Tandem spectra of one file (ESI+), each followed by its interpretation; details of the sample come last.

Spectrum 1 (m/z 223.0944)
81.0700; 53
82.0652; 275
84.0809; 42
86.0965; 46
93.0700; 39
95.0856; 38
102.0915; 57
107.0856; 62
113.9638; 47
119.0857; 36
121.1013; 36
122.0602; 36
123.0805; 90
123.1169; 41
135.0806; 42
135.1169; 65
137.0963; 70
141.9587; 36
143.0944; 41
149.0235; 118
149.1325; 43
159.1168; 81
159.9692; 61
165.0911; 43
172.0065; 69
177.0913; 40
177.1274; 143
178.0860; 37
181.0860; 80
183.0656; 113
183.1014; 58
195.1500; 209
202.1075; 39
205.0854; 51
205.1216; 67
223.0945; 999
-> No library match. No formula scored well. By mass alone: 137.0963 C9H13O+, 123.1169 C9H15+, 123.0805 C8H11O+, 107.0856 C8H11+, 102.0915 C5H12NO+, 95.0856 C7H11+, 93.0700 C7H9+, 86.0965 C5H12N+, 84.0809 C5H10N+, 82.0652 C5H8N+, 81.0700 C6H9+. Elutes at 3.1 min.

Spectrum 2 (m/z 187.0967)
55.0546; 29
57.0702; 354 [C4H9+]
58.0736; 35
67.0544; 45 [C5H7+]
69.0701; 33
79.0544; 38
81.0700; 257 [C6H9+]
83.0857; 32
85.0285; 350 [C4H5O2+]
85.0649; 120 [C5H9O+]
88.0216; 87
95.0856; 529 [C7H11+]
99.0442; 316 [C5H7O2+]
99.0805; 66 [C6H11O+]
102.0551; 315
102.0915; 315
103.0947; 34
105.0700; 62 [C8H9+]
107.0856; 50 [C8H11+]
109.0649; 54 [C7H9O+]
113.0598; 79 [C6H9O2+]
113.0963; 84 [C7H13O+]
118.0653; 110
123.0806; 809 [C8H11O+]
123.1166; 46
124.0837; 40
127.0755; 32
131.0857; 39
141.0911; 999 [C8H13O2+]
142.0948; 51
146.0602; 333
151.0754; 427 [C9H11O2+]
159.0805; 50
163.9403; 29
169.0865; 136 [C9H13O3+]
187.0966; 163 [C9H15O4+ precursor]
-> Ion C9H15O4+, likely [M+H]+ of C9H14O4; structure open. Elutes at 3.2 min.

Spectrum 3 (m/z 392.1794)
57.0702; 29 [C4H9+]
71.0857; 38 [C5H11+]
102.0917; 6
149.0234; 277 [C8H5O3+]
150.0267; 30
167.0341; 36 [C8H7O4+]
177.1007; 7
200.1391; 6
202.1813; 6
220.0583; 7
374.1681; 8
392.1792; 999 [C17H27N3NaO6+ precursor]
-> Ion C17H27N3NaO6+, likely [M+Na]+ of C17H27N3O6; structure open. Likely class: Carboxylic acids and derivatives. This ion alone may not settle the call. Elutes at 3.2 min.

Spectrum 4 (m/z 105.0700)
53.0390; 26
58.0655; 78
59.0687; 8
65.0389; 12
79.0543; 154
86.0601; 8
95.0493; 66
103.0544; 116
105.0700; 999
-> The ion is C8H9+. Elutes at 3.2 min.

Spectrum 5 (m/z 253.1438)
59.0494; 159 [C3H7O+]
67.0544; 110 [C5H7+]
69.0700; 370 [C5H9+]
81.0700; 164 [C6H9+]
83.0491; 98 [C5H7O+]
85.0649; 174 [C5H9O+]
93.0699; 173 [C7H9+]
95.0856; 209 [C7H11+]
97.0650; 177 [C6H9O+]
109.0649; 143 [C7H9O+]
109.1012; 110 [C8H13+]
115.0754; 511 [C6H11O2+]
119.0856; 126 [C9H11+]
121.0649; 131 [C8H9O+]
123.0804; 99 [C8H11O+]
123.1170; 102 [C9H15+]
125.0599; 117 [C7H9O2+]
133.1014; 144 [C10H13+]
134.0965; 809
135.0806; 132 [C9H11O+]
139.0394; 106 [C7H7O3+]
151.0391; 444 [C8H7O3+]
152.1071; 999
162.0911; 311
175.1098; 129
175.1254; 97
180.1019; 410
189.1268; 202 [C13H17O+]
198.1127; 161
207.1364; 173
208.0963; 290
217.1219; 292 [C14H17O2+]
234.1244; 609 [C14H18O3+•]
235.1070; 131
235.1291; 420
253.1432; 196 [C14H21O4+ precursor]
-> Best ion formula, uncertain: C14H21O4+. Elutes at 3.2 min.

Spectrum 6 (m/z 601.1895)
205.0473; 120 [C9H10NaO4+]
206.0550; 61
303.0839; 473 [C14H16NaO6+]
304.0872; 41
321.0945; 999 [C14H18NaO7+]
322.0979; 75
-> Ion C28H34NaO13+, likely [M+Na]+ of C28H34O13; structure open. Elutes at 3.2 min.

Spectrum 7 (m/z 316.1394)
81.0700; 37
95.0492; 31
99.0442; 33
102.0914; 155
105.0336; 35
116.1071; 34
120.0935; 42
123.1168; 59 [C9H15+]
125.0598; 611 [C7H9O2+]
127.0391; 75 [C6H7O3+]
133.0648; 55 [C9H9O+]
139.0390; 68 [C7H7O3+]
149.0598; 242 [C9H9O2+]
150.0632; 51
156.1382; 49 [C9H18NO+]
163.0732; 32
169.0497; 67 [C8H9O4+]
181.0649; 44 [C13H9O+]
181.0862; 36
183.0652; 559 [C9H11O4+]
184.0706; 44
193.0499; 72
205.0861; 145 [C12H13O3+]
209.0604; 36
216.1232; 72 [C10H18NO4+]
221.0811; 174 [C12H13O4+]
235.0964; 78 [C13H15O4+]
241.0860; 134
249.0762; 51 [C13H13O5+]
261.0420; 130
263.0923; 55 [C14H15O5+]
267.0873; 51 [C13H15O6+]
281.1023; 331 [C14H17O6+]
282.1056; 37
299.1140; 999
300.1160; 105
-> Ion C14H22NO7+, likely [M+NH4]+ of C14H18O7; structure open. Elutes at 3.2 min.

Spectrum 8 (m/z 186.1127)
57.0702; 999 [C4H9+]
67.0544; 100 [C5H7+]
69.0701; 65 [C5H9+]
70.0653; 59 [C4H8N+]
79.0543; 95 [C6H7+]
81.0699; 394 [C6H9+]
85.0285; 534 [C4H5O2+]
85.0649; 183 [C5H9O+]
88.0216; 79
93.0700; 114 [C7H9+]
95.0856; 302 [C7H11+]
99.0441; 137 [C5H7O2+]
99.0806; 71 [C6H11O+]
102.0551; 908 [C4H8NO2+]
102.0914; 933 [C5H12NO+]
105.0700; 53 [C8H9+]
107.0856; 162 [C8H11+]
109.0648; 53 [C7H9O+]
120.0151; 56
121.1013; 285
122.1045; 61
123.0805; 448 [C8H11O+]
123.1168; 133
125.0598; 120 [C7H9O2+]
126.0633; 51
127.0752; 52 [C7H11O2+]
131.0857; 54
139.0756; 103 [C8H11O2+]
139.1120; 94
140.0796; 66
141.0911; 369 [C8H13O2+]
146.0602; 162
149.0963; 124
151.0753; 192 [C9H11O2+]
167.1068; 227
169.0862; 88 [C9H13O3+]
-> Ion C9H16NO3+, likely [M+H]+ of C9H15NO3; structure open. Elutes at 3.2 min.
Ranked candidates for C9H15NO3 [M+H]+: CC(=O)CC(=O)NC(=O)CC(C)C (in silico): 0.07; 2-methyl-N-(3-oxobutanoyl)butanamide, CCC(C)C(=O)NC(=O)CC(C)=O: 0.06; N-(3-oxobutanoyl)pentanamide, CCCCC(=O)NC(=O)CC(C)=O: 0.04; something else: 0.83

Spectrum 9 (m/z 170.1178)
55.0546; 53 [C4H7+]
69.0336; 69 [C4H5O+]
69.0700; 47 [C5H9+]
72.0445; 108 [C3H6NO+]
81.0700; 46 [C6H9+]
83.0856; 78 [C6H11+]
85.1013; 29 [C6H13+]
89.0710; 212
92.0496; 36 [C6H6N+]
93.0699; 33 [C7H9+]
95.0856; 48 [C7H11+]
97.0649; 65 [C6H9O+]
97.1012; 49 [C7H13+]
100.0394; 28 [C4H6NO2+]
100.1122; 27 [C6H14N+]
107.0855; 52 [C8H11+]
109.0649; 29 [C7H9O+]
109.1012; 41 [C8H13+]
111.0441; 51 [C6H7O2+]
111.0806; 37 [C7H11O+]
123.0805; 41 [C8H11O+]
125.0599; 103 [C7H9O2+]
125.0962; 44 [C8H13O+]
127.0755; 63 [C7H11O2+]
128.9508; 61
130.0081; 30
139.0741; 38
142.1228; 177 [C8H16NO+]
146.9614; 75
148.0186; 65
151.0754; 70
151.1118; 27
152.0806; 28
153.0547; 42
153.0911; 30 [C9H13O2+]
170.1176; 999 [C9H16NO2+ precursor]
-> Ion C9H16NO2+, likely [M+H]+ of C9H15NO2; structure open. Elutes at 3.2 min.

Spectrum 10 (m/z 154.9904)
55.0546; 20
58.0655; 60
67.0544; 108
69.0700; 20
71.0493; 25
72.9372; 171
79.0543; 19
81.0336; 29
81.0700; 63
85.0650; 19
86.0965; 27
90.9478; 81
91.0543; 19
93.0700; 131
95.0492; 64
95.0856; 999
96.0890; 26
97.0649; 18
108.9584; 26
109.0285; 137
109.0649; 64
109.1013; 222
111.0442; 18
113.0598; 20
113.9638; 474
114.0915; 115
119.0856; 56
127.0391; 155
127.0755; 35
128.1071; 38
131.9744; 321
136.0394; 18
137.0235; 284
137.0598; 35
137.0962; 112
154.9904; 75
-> Reads as iron adduct ion (FeC4H7N2O+). This scan alone may not settle the call. Elutes at 3.3 min.

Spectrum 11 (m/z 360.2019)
69.0336; 13
116.1072; 21
130.0654; 12
151.0741; 14
169.0863; 16
175.1117; 16
177.1281; 12
193.1226; 999 [C12H17O2+]
194.1259; 75
203.1069; 32
219.1381; 37
221.1174; 201
222.1205; 18
233.1535; 11
259.0217; 14
261.1489; 53 [C16H21O3+]
263.0555; 14
265.1442; 14
267.1236; 11
279.1592; 20
289.1437; 27
300.0391; 12
301.0321; 39
307.1542; 250 [C17H23O5+]
308.1577; 26
343.0812; 18
-> Ion C17H30NO7+, likely [M+NH4]+ of C17H26O7; structure open. Elutes at 3.3 min.

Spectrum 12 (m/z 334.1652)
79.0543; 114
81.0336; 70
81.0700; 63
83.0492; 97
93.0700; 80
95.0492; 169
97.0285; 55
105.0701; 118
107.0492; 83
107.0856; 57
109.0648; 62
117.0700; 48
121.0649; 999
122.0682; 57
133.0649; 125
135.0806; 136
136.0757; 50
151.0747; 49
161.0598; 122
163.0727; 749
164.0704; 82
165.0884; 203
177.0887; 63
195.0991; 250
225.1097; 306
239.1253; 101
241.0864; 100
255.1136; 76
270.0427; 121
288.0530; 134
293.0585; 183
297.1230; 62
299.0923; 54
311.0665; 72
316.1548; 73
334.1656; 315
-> Best ion formula, uncertain: C18H24NO5+. Elutes at 3.3 min.

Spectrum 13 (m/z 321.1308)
81.0699; 7 [C6H9+]
99.0444; 6 [C5H7O2+]
102.0915; 6
123.1170; 9 [C9H15+]
141.0544; 6 [C7H9O3+]
151.0733; 6 [C7H12NaO2+]
155.0702; 7 [C8H11O3+]
177.0546; 5
183.0654; 129 [C9H11O4+]
184.0734; 5
187.0583; 8 [C6H12NaO5+]
257.0809; 7
281.1026; 23
303.1580; 10
305.1018; 6
321.1306; 999 [C15H22NaO6+ precursor]
-> Best ion formula, uncertain: C15H22NaO6+. Elutes at 3.3 min.

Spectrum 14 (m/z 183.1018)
55.0546; 71 [C4H7+]
67.0544; 43 [C5H7+]
69.0336; 44 [C4H5O+]
72.9372; 39
81.0336; 38 [C5H5O+]
81.0700; 44 [C6H9+]
83.0492; 62 [C5H7O+]
93.0700; 48 [C7H9+]
95.0492; 93 [C6H7O+]
95.0856; 76 [C7H11+]
97.0649; 34 [C6H9O+]
99.0805; 47 [C6H11O+]
109.1013; 74 [C8H13+]
111.0441; 206 [C6H7O2+]
113.0597; 44 [C6H9O2+]
113.9637; 224
119.0856; 84 [C9H11+]
122.0600; 34
123.0441; 144 [C7H7O2+]
123.0804; 70 [C8H11O+]
125.0598; 140 [C7H9O2+]
127.0755; 84 [C7H11O2+]
131.9744; 120
137.0962; 128 [C9H13O+]
139.0755; 186 [C8H11O2+]
141.0547; 325 [C7H9O3+]
141.9587; 64
147.0804; 41 [C10H11O+]
151.0390; 58
155.0704; 72 [C8H11O3+]
159.9692; 100
165.0911; 323 [C10H13O2+]
166.0844; 41
167.0704; 97 [C9H11O3+]
169.0496; 32
183.1012; 999 [C10H15O3+ precursor]
-> Ion C10H15O3+, likely [M+H]+ of C10H14O3; structure open. Elutes at 3.3 min.

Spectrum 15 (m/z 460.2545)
58.0654; 10
62.0603; 55 [C2H8NO+]
67.0544; 11
81.0699; 51 [C6H9+]
84.0809; 37
89.0598; 35
95.0856; 11
102.0914; 999 [C5H12NO+]
103.0947; 28
123.1169; 165 [C9H15+]
128.1069; 43 [C7H14NO+]
133.0860; 24
145.0497; 25
159.0653; 51 [C7H11O4+]
184.1697; 35
216.1232; 21
460.2542; 451 [C22H38NO9+ precursor]
-> Best ion formula, uncertain: C22H38NO9+. This scan alone may not settle the call. Elutes at 3.3 min.
Ranked candidates for C22H37NO9 [M+H]+: COC(=O)CCC(=O)OCCOC(=O)CCC(=O)OCCN1C(C)(C)CC(O)CC1(C)C (in silico): 0.11; something else: 0.89

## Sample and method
Sample origin: Alternaria
Acquired on: Q Exactive
Material: fungal culture extract
Method: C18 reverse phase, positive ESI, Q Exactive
Extract: ethyl acetate
Time: 3 weeks
Project: Chemical and Genetic Fungal Diversity
MassIVE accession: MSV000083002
